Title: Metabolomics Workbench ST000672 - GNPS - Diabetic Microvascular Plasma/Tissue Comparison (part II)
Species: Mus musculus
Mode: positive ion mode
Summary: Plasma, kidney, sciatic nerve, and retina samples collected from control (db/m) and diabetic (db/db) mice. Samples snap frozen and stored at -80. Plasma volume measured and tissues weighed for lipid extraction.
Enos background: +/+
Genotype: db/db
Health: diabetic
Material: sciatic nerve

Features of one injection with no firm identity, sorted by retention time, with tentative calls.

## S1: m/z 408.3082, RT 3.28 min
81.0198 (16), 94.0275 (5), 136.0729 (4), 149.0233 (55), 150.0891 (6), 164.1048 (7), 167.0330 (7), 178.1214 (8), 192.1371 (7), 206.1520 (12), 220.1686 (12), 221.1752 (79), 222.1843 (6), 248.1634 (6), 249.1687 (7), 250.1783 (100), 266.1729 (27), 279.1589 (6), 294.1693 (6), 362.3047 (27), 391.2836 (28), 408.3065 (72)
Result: Precursor loses NH3 to 391.2836, CH2O2 to 362.3047.

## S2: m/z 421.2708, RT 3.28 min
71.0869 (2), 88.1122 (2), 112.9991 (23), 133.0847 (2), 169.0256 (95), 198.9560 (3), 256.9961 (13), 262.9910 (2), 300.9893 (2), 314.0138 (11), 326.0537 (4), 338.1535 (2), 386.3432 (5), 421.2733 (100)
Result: Ranked ion formulas (unconfirmed): C21H42O6P+ 0.13.

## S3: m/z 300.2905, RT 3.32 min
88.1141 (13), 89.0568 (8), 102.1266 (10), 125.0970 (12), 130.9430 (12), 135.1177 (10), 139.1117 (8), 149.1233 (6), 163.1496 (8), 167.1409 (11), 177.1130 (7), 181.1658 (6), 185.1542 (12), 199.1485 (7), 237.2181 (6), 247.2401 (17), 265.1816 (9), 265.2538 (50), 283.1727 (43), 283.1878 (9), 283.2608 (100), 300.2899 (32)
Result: The ion is C18H38NO2+. This scan alone may not settle the call.

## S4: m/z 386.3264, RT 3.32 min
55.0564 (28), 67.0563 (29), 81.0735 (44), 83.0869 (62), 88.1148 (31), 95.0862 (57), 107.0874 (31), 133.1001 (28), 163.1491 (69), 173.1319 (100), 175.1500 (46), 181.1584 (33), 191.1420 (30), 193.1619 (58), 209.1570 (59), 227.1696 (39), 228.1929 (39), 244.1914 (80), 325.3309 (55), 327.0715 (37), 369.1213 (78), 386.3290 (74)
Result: Low-mass fragments fit 163.1491 C12H19+, 95.0862 C7H11+.

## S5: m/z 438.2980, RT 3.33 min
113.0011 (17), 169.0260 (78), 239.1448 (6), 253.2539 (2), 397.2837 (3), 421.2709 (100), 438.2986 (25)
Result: Ranked ion formulas (unconfirmed): C21H45NO6P+ 0.36.

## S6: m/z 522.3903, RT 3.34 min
60.0871 (3), 86.0981 (4), 88.1096 (3), 102.0932 (8), 102.1291 (79), 104.1066 (7, C5H14NO+), 115.1362 (2), 132.1090 (2), 132.1385 (100, C7H18NO+), 184.0747 (33, C5H15NO4P+), 216.1271 (4), 232.1554 (3), 378.2169 (4), 379.2243 (5, C18H36O6P+), 431.1192 (3), 434.2767 (22), 435.2889 (98, C22H44O6P+ loss of C5H13N), 437.4946 (4), 462.2662 (6), 504.3341 (3), 504.4419 (3), 522.3954 (99, C27H57NO6P+ precursor)
Result: Ion formula probably C27H57NO6P+. Class: Glycerophospholipids.

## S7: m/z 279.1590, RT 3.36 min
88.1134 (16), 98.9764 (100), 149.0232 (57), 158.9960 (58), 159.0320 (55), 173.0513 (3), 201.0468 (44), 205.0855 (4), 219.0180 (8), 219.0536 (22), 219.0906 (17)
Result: Reads as calcium adduct ion (CaC10H27N2O4+).

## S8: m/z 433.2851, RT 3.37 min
188.1055 (5), 202.1217 (1, C13H16NO+), 203.1181 (2, C12H15N2O+), 214.1206 (1), 216.1366 (10), 231.1485 (6, C14H19N2O+), 258.1842 (1, C17H24NO+), 333.1585 (1, C21H21N2O2+), 347.1782 (1, C22H23N2O2+ loss of C6H14), 349.1912 (2, C22H25N2O2+ loss of C6H12), 361.1974 (1), 362.2011 (1, C23H26N2O2+•), 372.1981 (1), 375.2062 (12, C24H27N2O2+ loss of C4H10), 376.2247 (1), 377.2211 (9, C24H29N2O2+ loss of C4H8), 389.2234 (1, C25H29N2O2+ loss of C3H8), 391.2355 (1), 403.2376 (1, C26H31N2O2+ loss of C2H6), 416.2568 (3, C28H34NO2+ loss of NH3), 418.2595 (4, C27H34N2O2+•), 433.2841 (100, C28H37N2O2+ precursor)
Result: Likely CCOc1ccc2c(c1)C(C)=CC(C)(C)N2c1cc(OCC)cc2c1NC(C)(C)C=C2C (C28H36N2O2, [M+H]+). Class: Quinolines and derivatives.
Candidates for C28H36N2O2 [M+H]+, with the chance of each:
CCOc1ccc2c(c1)C(C)=CC(C)(C)N2c1cc(OCC)cc2c1NC(C)(C)C=C2C (71%)
not listed (29%)

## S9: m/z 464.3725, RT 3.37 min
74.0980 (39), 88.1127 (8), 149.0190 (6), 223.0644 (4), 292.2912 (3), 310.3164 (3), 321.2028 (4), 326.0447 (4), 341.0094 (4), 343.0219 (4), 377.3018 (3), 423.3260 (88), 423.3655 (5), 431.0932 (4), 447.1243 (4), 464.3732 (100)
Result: The ion is C28H50NO4+. This scan alone may not settle the call.

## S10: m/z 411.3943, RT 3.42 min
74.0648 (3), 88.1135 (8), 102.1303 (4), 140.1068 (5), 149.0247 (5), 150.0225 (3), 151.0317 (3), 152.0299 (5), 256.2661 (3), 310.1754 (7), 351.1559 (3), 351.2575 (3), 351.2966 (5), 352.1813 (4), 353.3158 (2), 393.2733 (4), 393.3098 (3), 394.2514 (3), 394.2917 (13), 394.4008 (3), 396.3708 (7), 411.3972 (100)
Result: Unassigned.

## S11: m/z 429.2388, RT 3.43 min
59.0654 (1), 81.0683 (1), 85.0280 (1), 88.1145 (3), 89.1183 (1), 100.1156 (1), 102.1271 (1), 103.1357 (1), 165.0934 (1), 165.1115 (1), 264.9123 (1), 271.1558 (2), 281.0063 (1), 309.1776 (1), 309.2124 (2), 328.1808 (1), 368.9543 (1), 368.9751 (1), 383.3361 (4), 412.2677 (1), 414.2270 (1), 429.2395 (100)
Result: Low-mass fragments fit 102.1271 C6H16N+, 85.0280 C4H5O2+.

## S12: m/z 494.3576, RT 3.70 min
88.1123 (1), 102.1285 (19, C6H16N+), 103.1324 (10), 104.1068 (1, C5H14NO+), 104.1384 (1), 155.0098 (3, C3H8O5P+), 184.0770 (1), 322.3482 (23, C22H44N+), 340.3568 (12, C22H46NO+), 365.1814 (1), 411.2332 (1), 413.0909 (1), 420.3270 (2, C22H47NO4P+ loss of C3H6O2), 434.2688 (1), 451.3166 (1, C23H48O6P+ loss of C2H5N), 476.3532 (9, C25H51NO5P+ loss of H2O), 477.2994 (2), 477.3318 (12, C25H50O6P+ loss of NH3), 477.3813 (1), 477.4214 (1), 492.7871 (1), 494.3601 (100, C25H53NO6P+ precursor)
Result: Probably LPE O-20:1, C25H52NO6P, as [M+H]+.

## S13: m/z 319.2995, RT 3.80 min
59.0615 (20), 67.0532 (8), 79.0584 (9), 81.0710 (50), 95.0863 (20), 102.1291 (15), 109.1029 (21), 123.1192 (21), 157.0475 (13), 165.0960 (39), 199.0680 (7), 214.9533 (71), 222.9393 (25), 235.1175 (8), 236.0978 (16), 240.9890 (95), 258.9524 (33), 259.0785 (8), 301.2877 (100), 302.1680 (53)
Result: Low-mass fragments fit 95.0863 C7H11+, 81.0710 C6H9+, 59.0615 C2H7N2+.

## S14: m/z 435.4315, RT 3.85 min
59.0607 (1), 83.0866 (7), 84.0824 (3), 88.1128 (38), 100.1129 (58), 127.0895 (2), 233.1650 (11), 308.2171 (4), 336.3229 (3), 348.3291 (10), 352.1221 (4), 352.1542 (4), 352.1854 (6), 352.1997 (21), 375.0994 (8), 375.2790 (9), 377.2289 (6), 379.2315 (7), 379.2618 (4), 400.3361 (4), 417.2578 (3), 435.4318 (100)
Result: Low-mass fragments fit 100.1129 C6H14N+, 88.1128 C5H14N+, 83.0866 C6H11+.

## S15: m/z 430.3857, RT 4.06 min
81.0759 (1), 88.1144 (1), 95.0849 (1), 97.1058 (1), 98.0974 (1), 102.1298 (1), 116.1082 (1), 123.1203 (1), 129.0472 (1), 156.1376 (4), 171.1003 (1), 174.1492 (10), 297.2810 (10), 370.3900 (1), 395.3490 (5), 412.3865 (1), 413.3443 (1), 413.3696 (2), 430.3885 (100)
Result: Precursor loses H2O + NH3 to 395.3490. Low-mass fragments fit 116.1082 C6H14NO+, 98.0974 C6H12N+.

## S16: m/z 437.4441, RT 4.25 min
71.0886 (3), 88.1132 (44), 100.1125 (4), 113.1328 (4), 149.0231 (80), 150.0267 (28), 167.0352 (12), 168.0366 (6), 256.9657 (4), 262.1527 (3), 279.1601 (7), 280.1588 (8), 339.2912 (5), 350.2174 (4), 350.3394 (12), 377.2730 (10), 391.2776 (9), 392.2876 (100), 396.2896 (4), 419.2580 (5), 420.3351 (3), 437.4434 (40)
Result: The ion is C28H57N2O+. This scan alone may not settle the call.

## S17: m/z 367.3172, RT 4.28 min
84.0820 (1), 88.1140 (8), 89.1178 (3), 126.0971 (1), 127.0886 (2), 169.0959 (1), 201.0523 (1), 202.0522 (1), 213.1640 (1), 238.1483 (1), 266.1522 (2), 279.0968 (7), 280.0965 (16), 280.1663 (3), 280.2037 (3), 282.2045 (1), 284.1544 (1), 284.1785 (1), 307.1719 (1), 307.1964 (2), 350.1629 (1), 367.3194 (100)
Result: Ion formula probably C21H44NaO3+. This ion alone may not settle the call.

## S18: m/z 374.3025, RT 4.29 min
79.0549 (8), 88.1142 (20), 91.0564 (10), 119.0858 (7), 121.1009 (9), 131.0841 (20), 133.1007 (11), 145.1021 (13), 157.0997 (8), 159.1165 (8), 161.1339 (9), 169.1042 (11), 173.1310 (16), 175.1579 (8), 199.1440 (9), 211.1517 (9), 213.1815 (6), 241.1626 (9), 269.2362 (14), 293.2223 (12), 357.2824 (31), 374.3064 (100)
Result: Ion formula probably C24H40NO2+. This scan alone may not settle the call.

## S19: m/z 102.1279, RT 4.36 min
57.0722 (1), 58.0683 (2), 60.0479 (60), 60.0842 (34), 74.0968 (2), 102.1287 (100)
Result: Ion formula probably C6H16N+.

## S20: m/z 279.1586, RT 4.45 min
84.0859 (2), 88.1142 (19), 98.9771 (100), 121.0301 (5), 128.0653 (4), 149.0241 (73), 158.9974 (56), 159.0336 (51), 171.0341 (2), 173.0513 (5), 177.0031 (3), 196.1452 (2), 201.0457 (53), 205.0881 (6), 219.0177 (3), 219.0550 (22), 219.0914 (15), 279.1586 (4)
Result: Reads as calcium adduct ion (CaC10H27N2O4+).

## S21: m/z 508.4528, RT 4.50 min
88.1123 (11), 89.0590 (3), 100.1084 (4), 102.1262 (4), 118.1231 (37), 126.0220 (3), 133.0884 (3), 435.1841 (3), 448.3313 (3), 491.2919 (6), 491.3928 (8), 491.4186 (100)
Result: Ranked ion formulas (unconfirmed): C32H62NOS+ 0.09. Low-mass fragments fit 118.1231 C6H16NO+, 88.1123 C5H14N+.

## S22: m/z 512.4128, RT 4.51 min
57.0745 (1), 88.1125 (3), 89.0597 (2, C4H9O2+), 89.0701 (2), 133.0897 (7), 177.1154 (3, C11H15NO+•), 283.1706 (2), 283.1806 (1), 327.2030 (23, C14H31O8+), 327.2248 (4), 329.2262 (2), 452.2953 (2), 495.4042 (3), 510.8093 (2), 512.4150 (100, C26H58NO8+ precursor)
Result: Ion formula probably C26H58NO8+. This scan alone may not settle the call.
